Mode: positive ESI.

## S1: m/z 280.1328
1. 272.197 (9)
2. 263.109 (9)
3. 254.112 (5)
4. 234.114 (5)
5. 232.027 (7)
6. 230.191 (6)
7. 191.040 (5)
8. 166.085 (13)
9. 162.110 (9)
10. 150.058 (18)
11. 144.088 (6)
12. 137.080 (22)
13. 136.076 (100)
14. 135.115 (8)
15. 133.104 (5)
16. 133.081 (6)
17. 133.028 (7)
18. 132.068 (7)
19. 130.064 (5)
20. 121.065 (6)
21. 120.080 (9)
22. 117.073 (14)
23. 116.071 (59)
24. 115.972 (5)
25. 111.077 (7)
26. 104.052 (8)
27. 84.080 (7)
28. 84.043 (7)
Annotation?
Fragments with one fitting formula: 120.080 C8H10N+, 116.071 C5H10NO2+, 84.080 C5H10N+. Candidate ion formulas, none certain: C10H22N3O4S+ 0.30; C11H23NO5P+ 0.08. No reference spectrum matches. RT 0.7 min.

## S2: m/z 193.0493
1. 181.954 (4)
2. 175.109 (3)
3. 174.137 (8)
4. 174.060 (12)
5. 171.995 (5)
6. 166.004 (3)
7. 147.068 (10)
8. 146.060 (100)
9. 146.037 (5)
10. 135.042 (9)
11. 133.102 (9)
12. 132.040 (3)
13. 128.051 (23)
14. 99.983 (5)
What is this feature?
Fragments with one fitting formula: 128.051 C9H6N+. Formula: undetermined. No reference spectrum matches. RT 2.1 min.

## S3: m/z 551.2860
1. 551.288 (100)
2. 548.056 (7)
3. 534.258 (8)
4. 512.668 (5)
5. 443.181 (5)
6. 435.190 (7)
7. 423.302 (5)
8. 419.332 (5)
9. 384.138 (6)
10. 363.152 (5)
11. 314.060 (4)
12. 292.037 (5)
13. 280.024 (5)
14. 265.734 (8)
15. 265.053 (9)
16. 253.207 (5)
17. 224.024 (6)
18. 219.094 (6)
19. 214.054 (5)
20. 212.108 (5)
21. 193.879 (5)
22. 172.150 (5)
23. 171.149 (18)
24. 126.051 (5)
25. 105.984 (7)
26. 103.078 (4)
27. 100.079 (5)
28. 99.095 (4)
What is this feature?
Mass differences fit NH3 to 534.258. Formula: undetermined. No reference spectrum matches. RT 2.4 min.

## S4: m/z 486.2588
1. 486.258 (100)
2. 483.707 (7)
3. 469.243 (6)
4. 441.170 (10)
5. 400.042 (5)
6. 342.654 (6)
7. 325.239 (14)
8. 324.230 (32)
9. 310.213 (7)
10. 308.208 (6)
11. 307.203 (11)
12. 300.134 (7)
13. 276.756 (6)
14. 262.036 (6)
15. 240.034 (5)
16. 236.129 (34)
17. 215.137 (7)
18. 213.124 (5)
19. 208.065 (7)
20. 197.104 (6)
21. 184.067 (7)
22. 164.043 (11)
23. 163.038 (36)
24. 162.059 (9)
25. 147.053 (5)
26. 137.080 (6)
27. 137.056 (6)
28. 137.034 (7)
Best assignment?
Ion formula probably C26H36N3O6+. (p = 0.77). RT 2.6 min.
Fragment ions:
486.258 C26H36N3O6+ precursor
310.213 C16H28N3O3+
307.203 C17H27N2O3+
300.134 C16H18N3O3+
262.036 C12H8NO6+
236.129 C13H18NO3+
213.124 C10H17N2O3+
163.038 C9H7O3+
137.080 C5H13O4+
137.056 C3H9N2O4+
137.034 C6H5N2O2+

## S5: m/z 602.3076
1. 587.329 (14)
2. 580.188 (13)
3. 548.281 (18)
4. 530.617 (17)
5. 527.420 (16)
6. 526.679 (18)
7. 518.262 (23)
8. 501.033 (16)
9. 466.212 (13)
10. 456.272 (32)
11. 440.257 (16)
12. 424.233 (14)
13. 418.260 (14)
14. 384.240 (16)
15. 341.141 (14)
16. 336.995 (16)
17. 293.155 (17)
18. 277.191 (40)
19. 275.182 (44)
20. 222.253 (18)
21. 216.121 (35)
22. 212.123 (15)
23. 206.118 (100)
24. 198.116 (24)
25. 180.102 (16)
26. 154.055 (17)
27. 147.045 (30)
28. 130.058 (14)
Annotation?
Mass differences fit C6H10O5 to 440.257. Formula: undetermined. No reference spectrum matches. RT 2.7 min.

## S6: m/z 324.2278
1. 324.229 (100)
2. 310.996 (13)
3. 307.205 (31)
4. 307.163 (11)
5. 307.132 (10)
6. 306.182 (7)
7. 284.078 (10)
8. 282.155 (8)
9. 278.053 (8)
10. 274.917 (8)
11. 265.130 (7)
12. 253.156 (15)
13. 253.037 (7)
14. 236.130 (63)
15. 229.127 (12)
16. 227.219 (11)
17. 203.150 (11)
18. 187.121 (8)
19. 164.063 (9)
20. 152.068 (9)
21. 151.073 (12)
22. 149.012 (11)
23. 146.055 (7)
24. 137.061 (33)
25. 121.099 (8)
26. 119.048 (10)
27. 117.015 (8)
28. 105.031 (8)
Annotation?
Ion formula C17H30N3O3+; adduct and structure open. Possibly formed in the source. RT 2.8 min.

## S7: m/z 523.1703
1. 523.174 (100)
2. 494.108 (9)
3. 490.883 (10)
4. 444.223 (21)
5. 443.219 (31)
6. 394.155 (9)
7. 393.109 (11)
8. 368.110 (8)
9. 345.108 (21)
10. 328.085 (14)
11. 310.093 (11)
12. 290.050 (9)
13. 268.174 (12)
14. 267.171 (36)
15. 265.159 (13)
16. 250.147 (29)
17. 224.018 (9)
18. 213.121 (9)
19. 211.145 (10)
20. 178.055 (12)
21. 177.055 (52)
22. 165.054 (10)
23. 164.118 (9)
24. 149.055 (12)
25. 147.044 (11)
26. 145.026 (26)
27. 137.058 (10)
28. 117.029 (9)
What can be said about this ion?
Likely formula C24H30N2O9S ([M+H]+, ion C24H31N2O9S+). Likely class: Cinnamic acids and derivatives. This scan alone may not settle the call. (p = 0.90). RT 2.9 min.
Possible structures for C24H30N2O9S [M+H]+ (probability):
COc1cc(CCC(=O)NCCCCNC(=O)C=Cc2ccc(OS(=O)(=O)O)c(OC)c2)ccc1O (in silico) 17%
other 83%
Fragment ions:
523.174 C24H31N2O9S+ precursor
443.219 C24H31N2O6+ (SO3 lost)
328.085 C14H18NO6S+
310.093 C14H16NO7+
267.171 C14H23N2O3+
250.147 C11H24NO3S+
224.018 C9H6NO6+
211.145 C11H19N2O2+
177.055 C10H9O3+
165.054 C9H9O3+
149.055 C4H9N2O4+
147.044 C9H7O2+
145.026 C4H5N2O4+
117.029 C3H5N2O3+

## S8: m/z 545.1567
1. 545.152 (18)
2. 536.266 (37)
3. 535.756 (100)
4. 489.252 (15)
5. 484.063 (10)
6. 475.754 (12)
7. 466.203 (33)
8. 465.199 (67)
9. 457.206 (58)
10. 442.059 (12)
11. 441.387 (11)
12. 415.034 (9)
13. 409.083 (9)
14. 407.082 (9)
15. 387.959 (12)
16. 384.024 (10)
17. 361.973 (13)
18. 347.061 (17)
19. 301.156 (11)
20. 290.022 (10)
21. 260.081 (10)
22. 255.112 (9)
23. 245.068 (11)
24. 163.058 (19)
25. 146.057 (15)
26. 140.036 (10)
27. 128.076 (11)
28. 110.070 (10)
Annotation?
Ion formula C24H30N2NaO9S+; adduct and structure open. This ion alone may not settle the call. RT 2.9 min.

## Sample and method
Species: Homo sapiens
Mass spectrometer: impact
Sample metadata: method: C18 reverse phase, ESI positive, Maxis Impact HD; extract: ethanol-water (9:1); material: feces; time: day 12; clinical group: healthy
Project: Malawi Legume Study
MassIVE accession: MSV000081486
